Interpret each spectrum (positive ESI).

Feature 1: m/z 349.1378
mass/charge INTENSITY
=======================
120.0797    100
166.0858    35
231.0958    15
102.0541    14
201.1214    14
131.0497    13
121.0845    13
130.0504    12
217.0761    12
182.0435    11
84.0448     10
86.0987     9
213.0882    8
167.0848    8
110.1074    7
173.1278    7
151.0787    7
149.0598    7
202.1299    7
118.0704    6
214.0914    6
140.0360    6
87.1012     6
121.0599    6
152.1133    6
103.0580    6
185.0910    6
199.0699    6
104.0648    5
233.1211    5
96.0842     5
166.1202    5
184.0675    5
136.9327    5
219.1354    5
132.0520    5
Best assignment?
Fragments with one fitting formula: 130.0504 C5H8NO3+, 102.0541 C4H8NO2+, 84.0448 C4H6NO+. Eluted at 75 s.

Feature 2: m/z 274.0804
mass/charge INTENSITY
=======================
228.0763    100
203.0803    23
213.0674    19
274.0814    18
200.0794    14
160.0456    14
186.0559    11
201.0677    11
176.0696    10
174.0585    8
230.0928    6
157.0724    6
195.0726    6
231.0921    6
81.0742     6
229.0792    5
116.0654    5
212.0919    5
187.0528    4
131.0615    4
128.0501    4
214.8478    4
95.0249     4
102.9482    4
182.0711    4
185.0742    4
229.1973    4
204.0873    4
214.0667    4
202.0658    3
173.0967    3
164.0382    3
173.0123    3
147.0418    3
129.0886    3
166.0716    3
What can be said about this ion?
Likely formula C13H11N3O4 ([M+H]+, ion C13H12N3O4+). (p = 0.80). Eluted at 168 s.
Annotated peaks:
274.0814 C13H12N3O4+ precursor
230.0928 C12H12N3O2+ (loss of CO2)
228.0763 C12H10N3O2+ (loss of CH2O2)
213.0674 C12H9N2O2+ (loss of CH3NO2)
203.0803 C11H11N2O2+ (loss of C2HNO2)
186.0559 C11H8NO2+ (loss of C2H4N2O2)
176.0696 C10H10NO2+ (loss of C3H2N2O2)
131.0615 C8H7N2+ (loss of C5H5NO4)
128.0501 C9H6N+ (loss of C4H6N2O4)

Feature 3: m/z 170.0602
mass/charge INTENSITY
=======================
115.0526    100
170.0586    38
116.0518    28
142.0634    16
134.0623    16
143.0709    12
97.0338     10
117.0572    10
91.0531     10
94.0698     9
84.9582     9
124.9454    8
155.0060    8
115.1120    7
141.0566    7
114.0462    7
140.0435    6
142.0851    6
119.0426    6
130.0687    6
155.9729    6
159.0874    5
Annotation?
Ion formula C11H8NO+; adduct and structure open. Some main peaks are unassigned, so the spectrum may be mixed. Eluted at 179 s.

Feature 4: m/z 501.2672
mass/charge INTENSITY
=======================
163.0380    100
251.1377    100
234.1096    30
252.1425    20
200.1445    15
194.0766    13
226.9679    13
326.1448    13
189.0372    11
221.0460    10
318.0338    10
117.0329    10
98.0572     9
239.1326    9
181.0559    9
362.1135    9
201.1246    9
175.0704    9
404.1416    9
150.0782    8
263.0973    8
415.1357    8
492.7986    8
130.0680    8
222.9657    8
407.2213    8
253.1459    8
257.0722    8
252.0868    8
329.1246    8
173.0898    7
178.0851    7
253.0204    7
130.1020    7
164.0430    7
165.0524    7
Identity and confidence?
Ion formula probably C26H37N4O6+. A better scan would help confirm this. (p = 0.82). Eluted at 222 s.
Annotated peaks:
329.1246 C16H17N4O4+ (loss of C10H20O2)
263.0973 C8H15N4O6+
257.0722 C17H9N2O+
253.0204 C8H5N4O6+
252.0868 C12H14NO5+
251.1377 C13H19N2O3+
201.1246 C9H17N2O3+
200.1445 C14H18N+
194.0766 C5H12N3O5+
178.0851 C10H12NO2+
175.0704 C6H11N2O4+
163.0380 C9H7O3+
117.0329 C8H5O+

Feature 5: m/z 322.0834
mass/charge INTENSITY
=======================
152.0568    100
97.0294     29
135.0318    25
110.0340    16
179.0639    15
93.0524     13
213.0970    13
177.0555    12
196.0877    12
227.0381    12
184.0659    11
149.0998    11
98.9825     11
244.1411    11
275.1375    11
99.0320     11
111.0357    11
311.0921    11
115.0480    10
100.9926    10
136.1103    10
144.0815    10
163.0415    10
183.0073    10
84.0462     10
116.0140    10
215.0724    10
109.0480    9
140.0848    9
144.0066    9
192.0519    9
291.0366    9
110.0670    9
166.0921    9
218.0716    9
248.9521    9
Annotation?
Fragments with one fitting formula: 144.0815 C10H10N+, 110.0340 C4H4N3O+, 97.0294 C5H5O2+. Eluted at 230 s.

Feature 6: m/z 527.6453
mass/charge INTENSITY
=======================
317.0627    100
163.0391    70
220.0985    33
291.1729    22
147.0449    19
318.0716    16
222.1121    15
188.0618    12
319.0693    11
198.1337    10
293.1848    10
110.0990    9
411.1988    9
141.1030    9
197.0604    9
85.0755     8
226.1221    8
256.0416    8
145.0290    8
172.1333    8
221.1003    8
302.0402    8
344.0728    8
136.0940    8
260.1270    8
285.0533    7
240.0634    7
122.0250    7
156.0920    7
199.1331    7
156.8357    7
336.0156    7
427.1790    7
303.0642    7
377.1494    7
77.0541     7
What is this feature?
Fragments with one fitting formula: 141.1030 C7H13N2O+, 85.0755 C4H9N2+. Eluted at 252 s.

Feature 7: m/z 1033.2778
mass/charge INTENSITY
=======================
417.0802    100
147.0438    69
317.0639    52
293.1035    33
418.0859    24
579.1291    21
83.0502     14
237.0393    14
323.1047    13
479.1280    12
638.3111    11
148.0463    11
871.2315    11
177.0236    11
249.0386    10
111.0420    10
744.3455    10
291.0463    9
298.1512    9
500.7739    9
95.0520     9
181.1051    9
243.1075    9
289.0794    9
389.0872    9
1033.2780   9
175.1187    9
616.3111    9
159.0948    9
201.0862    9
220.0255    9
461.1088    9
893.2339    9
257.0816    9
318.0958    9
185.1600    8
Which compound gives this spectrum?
Ion formula probably C45H54NaO26+. Another ion of the same compound would help confirm this. (p = 0.75). Eluted at 322 s.
Annotated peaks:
1033.2780 C45H54NaO26+ precursor
293.1035 C15H17O6+
291.0463 C12H12NaO7+
257.0816 C15H13O4+
243.1075 C8H19O8+
237.0393 C11H9O6+
147.0438 C9H7O2+
111.0420 C4H8NaO2+
83.0502 C5H7O+

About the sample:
Species: Solanum tuberosum
Mass spectrometer: maXis Impact
Flesh color: Purple
Treatment: raw (unprocessed)
Material: potato tuber
Strain: Purple Majesty
Method: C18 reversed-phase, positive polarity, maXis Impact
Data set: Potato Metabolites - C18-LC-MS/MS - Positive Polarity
Tags: Potato metabolites
